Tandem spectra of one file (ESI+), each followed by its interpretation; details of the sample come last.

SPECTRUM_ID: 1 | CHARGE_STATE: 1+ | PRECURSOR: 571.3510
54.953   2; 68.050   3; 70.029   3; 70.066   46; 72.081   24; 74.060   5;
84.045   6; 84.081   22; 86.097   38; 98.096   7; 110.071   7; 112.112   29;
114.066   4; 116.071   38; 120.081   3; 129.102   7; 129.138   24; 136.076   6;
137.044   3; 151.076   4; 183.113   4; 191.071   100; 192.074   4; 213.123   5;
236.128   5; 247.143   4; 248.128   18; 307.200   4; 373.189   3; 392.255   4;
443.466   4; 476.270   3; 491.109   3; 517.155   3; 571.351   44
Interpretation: Ion C31H47N4O6+, likely [M+H]+ of C31H46N4O6; structure open. RT = 2.1 min.
Peaks: 571.351 C31H47N4O6+ (precursor); 392.255 C21H34N3O4+; 248.128 C14H18NO3+; 247.143 C14H19N2O2+; 236.128 C13H18NO3+; 213.123 C10H17N2O3+; 191.071 C11H11O3+; 136.076 C8H10NO+; 129.138 C7H17N2+; 129.102 C6H13N2O+; 116.071 C5H10NO2+; 114.066 C4H8N3O+; 112.112 C7H14N+; 110.071 C5H8N3+; 98.096 C6H12N+; 86.097 C5H12N+; 84.081 C5H10N+; 84.045 C4H6NO+; 74.060 C3H8NO+; 72.081 C4H10N+; 70.066 C4H8N+

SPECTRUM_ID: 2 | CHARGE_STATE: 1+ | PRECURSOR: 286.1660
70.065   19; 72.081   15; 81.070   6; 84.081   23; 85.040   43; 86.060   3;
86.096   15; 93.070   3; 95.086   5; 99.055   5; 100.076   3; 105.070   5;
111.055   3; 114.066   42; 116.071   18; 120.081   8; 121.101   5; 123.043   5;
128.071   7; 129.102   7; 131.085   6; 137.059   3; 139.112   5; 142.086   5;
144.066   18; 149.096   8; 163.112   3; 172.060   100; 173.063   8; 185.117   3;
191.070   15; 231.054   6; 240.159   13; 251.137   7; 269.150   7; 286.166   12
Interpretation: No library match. Formula: undetermined. Fragments with one fitting formula: 144.066 C6H10NO3+, 120.081 C8H10N+, 116.071 C5H10NO2+, 105.070 C8H9+, 95.086 C7H11+, 86.096 C5H12N+, 85.040 C3H5N2O+, 84.081 C5H10N+, 81.070 C6H9+, 72.081 C4H10N+, 70.065 C4H8N+. RT = 2.1 min

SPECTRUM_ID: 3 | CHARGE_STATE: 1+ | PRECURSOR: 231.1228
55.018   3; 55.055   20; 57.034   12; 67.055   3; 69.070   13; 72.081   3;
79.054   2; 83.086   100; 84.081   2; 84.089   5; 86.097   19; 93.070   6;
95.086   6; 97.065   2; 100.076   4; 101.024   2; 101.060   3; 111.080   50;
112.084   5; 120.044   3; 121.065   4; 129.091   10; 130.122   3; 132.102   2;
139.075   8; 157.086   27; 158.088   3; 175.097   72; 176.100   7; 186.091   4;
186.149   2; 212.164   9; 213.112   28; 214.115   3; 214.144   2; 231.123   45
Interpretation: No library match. Formula: undetermined. Precursor loses H2O to 213.112, C6H10O5 to 69.070. Fragments with one fitting formula: 157.086 C8H13O3+, 95.086 C7H11+, 93.070 C7H9+, 86.097 C5H12N+, 83.086 C6H11+, 69.070 C5H9+, 57.034 C3H5O+, 55.055 C4H7+. RT = 2.2 min

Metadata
Source: Mus musculus
Instrument: Q Exactive
Preparation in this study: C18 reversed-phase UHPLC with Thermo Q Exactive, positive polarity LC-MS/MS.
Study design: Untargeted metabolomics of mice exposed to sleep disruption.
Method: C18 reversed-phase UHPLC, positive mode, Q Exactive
Treatment: sleep disruption (group not specified)
Strain: C57BL/6N
Dataset: ONR MouseStudy
